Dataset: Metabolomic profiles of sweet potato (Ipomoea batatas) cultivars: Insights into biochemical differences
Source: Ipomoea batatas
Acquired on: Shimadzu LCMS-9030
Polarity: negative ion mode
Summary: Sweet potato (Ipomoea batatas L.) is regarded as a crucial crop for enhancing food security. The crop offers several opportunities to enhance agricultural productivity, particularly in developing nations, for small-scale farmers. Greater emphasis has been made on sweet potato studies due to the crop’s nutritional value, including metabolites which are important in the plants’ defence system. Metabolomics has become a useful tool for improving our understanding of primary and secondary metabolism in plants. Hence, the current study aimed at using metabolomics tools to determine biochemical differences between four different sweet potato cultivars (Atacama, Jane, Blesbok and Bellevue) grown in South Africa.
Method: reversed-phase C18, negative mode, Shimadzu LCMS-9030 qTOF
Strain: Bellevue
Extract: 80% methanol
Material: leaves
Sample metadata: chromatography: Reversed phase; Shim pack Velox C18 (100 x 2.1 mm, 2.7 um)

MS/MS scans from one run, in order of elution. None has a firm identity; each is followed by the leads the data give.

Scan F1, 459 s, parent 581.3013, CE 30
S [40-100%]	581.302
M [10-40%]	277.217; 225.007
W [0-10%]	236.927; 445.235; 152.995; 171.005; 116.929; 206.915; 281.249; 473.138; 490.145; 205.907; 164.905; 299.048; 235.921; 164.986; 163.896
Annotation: The ion is C27H49O11S-. This scan alone may not settle the call. The spectrum may be mixed.

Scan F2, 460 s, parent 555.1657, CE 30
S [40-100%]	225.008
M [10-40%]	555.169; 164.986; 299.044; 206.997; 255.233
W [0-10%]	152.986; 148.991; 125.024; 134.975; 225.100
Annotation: Candidate ion formulas, none certain: C24H31N2O11S- (100% of fragment height). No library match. The spectrum may be mixed.

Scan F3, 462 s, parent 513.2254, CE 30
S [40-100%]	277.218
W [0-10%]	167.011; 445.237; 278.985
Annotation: Ion C23H39NaO9P-, likely [M-H+HCOONa]- of C22H39O7P; structure open. Likely class: Glycerophospholipids. Another ion of the same compound would help confirm this.
Peak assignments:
- m/z 277.218 C18H29O2-

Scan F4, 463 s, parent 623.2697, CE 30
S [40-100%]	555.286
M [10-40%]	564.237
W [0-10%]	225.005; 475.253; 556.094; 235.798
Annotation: Best ion formula, uncertain: C26H48NaO13S-. Likely class: Glycerolipids. Another ion of the same compound would help confirm this.
Peak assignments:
- m/z 555.286 C25H47O11S- (CHNaO2 lost)
- m/z 225.005 C4H10NaO7S-

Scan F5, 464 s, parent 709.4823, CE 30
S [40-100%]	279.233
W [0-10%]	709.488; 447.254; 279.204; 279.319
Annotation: [M-H]- of C40H71O8P; a weak lead is CCCCC=CCC=CCCCCCCCC(=O)OCC(COP(=O)(O)OCC)OC(=O)CCCCCCCC=CCC=CCCCCC or something close to it. Likely class: Glycerophospholipids.
Peak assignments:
- m/z 709.488 precursor
- m/z 279.233 C18H31O2-
Chance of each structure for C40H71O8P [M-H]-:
- CCCCCC=CCC=CCCCCCCCC(=O)OCC(COP(=O)(O)OC)OC(=O)CCCCCCCC=CCC=CCCCCC, p=0.30
- CCCCC=CCC=CCCCCCCCC(=O)OCC(COP(=O)(O)OCC)OC(=O)CCCCCCCC=CCC=CCCCCC, p=0.25
- CCCC=CCC=CCCCCCCCC(=O)OCC(COP(=O)(O)OCCC)OC(=O)CCCCCCCC=CCC=CCCCCC, p=0.06
- not listed, p=0.39

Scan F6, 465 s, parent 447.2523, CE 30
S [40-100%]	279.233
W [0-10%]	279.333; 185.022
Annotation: [M-H]- of C22H41O7P; a weak lead is CCCCCC=CCC=CCCCCCCCC(=O)OCC(O)COP(=O)(O)OC or something close to it. Likely class: Glycerophospholipids.
Peak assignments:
- m/z 279.233 C18H31O2- (C4H9O5P lost)
Chance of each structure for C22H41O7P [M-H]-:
- CCCCCC=CCC=CCCCCCCCC(=O)OCC(O)COP(=O)(O)OC, p=0.56
- CCCCCC=CCC=CCCCCCCCC(=O)OC(CO)COP(=O)(O)OC (in silico), p=0.06
- not listed, p=0.38

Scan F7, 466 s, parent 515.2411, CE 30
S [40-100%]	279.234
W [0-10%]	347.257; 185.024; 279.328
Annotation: Best ion formula, uncertain: C23H41NaO9P-. Another ion of the same compound would help confirm this.
Peak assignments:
- m/z 279.234 C18H31O2-

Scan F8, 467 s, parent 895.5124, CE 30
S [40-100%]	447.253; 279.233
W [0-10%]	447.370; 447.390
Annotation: Best ion formula, uncertain: C44H81O14P2-.
Peak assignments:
- m/z 279.233 C18H31O2-

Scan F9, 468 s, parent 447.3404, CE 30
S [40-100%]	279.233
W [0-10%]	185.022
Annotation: Candidate ion formulas, none certain: C28H48O2P- (70% of fragment height). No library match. The spectrum may be mixed.

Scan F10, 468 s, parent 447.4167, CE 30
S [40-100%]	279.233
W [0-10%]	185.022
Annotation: Likely multiply charged ion. Another ion of the same compound would help confirm this. The spectrum may be mixed.

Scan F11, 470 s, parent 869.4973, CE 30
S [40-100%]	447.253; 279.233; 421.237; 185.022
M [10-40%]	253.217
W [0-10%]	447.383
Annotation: Best ion formula, uncertain: C43H79ClO13P-. Another ion of the same compound would help confirm this.
Peak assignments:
- m/z 279.233 C18H31O2-
- m/z 253.217 C16H29O2-

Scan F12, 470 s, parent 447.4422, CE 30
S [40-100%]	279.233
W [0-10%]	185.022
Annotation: Likely multiply charged ion. Another ion of the same compound would help confirm this. The spectrum may be mixed.

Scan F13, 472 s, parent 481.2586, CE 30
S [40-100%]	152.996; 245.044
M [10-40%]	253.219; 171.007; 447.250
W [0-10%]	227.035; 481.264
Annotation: The ion is C22H42O9P-.

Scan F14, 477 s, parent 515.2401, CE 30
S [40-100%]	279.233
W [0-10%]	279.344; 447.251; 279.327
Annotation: Ion C23H41NaO9P-, likely [M-H+HCOONa]- of C22H41O7P; structure open. Another ion of the same compound would help confirm this.
Peak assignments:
- m/z 279.233 C18H31O2-

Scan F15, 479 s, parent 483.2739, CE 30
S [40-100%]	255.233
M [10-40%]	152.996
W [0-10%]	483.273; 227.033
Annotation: A weak lead: LPG 16:0, C22H45O9P, [M-H]-.
Peak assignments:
- m/z 483.273 precursor
- m/z 255.233 C16H31O2-
- m/z 152.996 C3H6O5P-

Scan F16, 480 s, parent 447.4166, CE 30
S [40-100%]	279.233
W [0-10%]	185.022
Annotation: Likely multiply charged ion. Another ion of the same compound would help confirm this. The spectrum may be mixed.

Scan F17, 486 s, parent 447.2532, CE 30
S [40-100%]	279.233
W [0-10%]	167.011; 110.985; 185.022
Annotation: [M-H]- of C22H41O7P; a weak lead is CCCCCC=CCC=CCCCCCCCC(=O)OCC(O)COP(=O)(O)OC or something close to it. Likely class: Glycerophospholipids.
Peak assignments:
- m/z 279.233 C18H31O2- (C4H9O5P lost)
- m/z 167.011 C4H8O5P-
Chance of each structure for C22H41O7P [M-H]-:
- CCCCCC=CCC=CCCCCCCCC(=O)OCC(O)COP(=O)(O)OC, p=0.56
- CCCCCC=CCC=CCCCCCCCC(=O)OC(CO)COP(=O)(O)OC (in silico), p=0.06
- not listed, p=0.38

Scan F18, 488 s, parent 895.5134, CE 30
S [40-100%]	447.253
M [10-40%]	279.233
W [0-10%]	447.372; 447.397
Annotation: Best ion formula, uncertain: C44H81O14P2-.
Peak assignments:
- m/z 279.233 C18H31O2-

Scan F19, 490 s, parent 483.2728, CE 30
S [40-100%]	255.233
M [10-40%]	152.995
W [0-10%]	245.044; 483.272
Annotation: Probably LPG 16:0, C22H45O9P, as [M-H]-.
Peak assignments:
- m/z 483.272 precursor
- m/z 255.233 C16H31O2-
- m/z 152.995 C3H6O5P-

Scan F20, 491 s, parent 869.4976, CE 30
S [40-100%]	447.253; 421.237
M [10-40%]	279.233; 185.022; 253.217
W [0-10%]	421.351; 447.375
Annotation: Best ion formula, uncertain: C43H79ClO13P-. Another ion of the same compound would help confirm this.
Peak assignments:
- m/z 279.233 C18H31O2-
- m/z 253.217 C16H29O2-

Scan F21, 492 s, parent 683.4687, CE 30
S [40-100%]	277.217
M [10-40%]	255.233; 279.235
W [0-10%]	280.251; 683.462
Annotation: Ion C38H68O8P-, likely [M-H]- of C38H69O8P; structure open. Likely class: Glycerophospholipids.
Peak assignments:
- m/z 683.462 precursor
- m/z 277.217 C18H29O2-
- m/z 255.233 C16H31O2-
Chance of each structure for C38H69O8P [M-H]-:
- CCC=CCC=CCC=CCCCCCCCC(=O)OC(COC(=O)CCCCCCCCCCCCCCC)COP(=O)(O)OC, p=0.28
- CCC=CCC=CCC=CCCCCCCCC(=O)OCC(COP(=O)(O)OC)OC(=O)CCCCCCCCCCCCCCC (in silico), p=0.04
- not listed, p=0.68

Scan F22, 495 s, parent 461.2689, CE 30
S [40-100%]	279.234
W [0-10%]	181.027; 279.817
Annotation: [M-H]- of C23H43O7P; probably CCCCCC=CCC=CCCCCCCCC(=O)OCC(O)COP(=O)(O)OCC or a near isomer. Likely class: Glycerophospholipids.
Peak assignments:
- m/z 279.234 C18H31O2- (C5H11O5P lost)
- m/z 181.027 C5H10O5P-
Chance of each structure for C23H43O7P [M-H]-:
- CCCCCC=CCC=CCCCCCCCC(=O)OCC(O)COP(=O)(O)OCC, p=0.80
- not listed, p=0.20

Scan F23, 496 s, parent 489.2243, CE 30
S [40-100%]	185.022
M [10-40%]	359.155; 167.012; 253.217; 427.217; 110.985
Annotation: Ion C21H39NaO9P-, likely [M-H+HCOONa]- of C20H39O7P; structure open. Another ion of the same compound would help confirm this.
Peak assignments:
- m/z 253.217 C16H29O2-

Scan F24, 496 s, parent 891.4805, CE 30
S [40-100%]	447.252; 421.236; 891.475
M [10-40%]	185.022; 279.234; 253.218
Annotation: Best ion formula, uncertain: C44H77O14P2-. Another ion of the same compound would help confirm this.
Peak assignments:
- m/z 891.475 precursor
- m/z 253.218 C16H29O2-
- m/z 185.022 C4H10O6P-

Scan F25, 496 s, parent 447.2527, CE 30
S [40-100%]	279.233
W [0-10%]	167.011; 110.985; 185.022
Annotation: [M-H]- of C22H41O7P; a weak lead is CCCCCC=CCC=CCCCCCCCC(=O)OCC(O)COP(=O)(O)OC or something close to it.
Peak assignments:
- m/z 279.233 C18H31O2- (C4H9O5P lost)
- m/z 167.011 C4H8O5P-
Chance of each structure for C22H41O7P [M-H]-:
- CCCCCC=CCC=CCCCCCCCC(=O)OCC(O)COP(=O)(O)OC, p=0.56
- CCCCCC=CCC=CCCCCCCCC(=O)OC(CO)COP(=O)(O)OC (in silico), p=0.06
- not listed, p=0.38
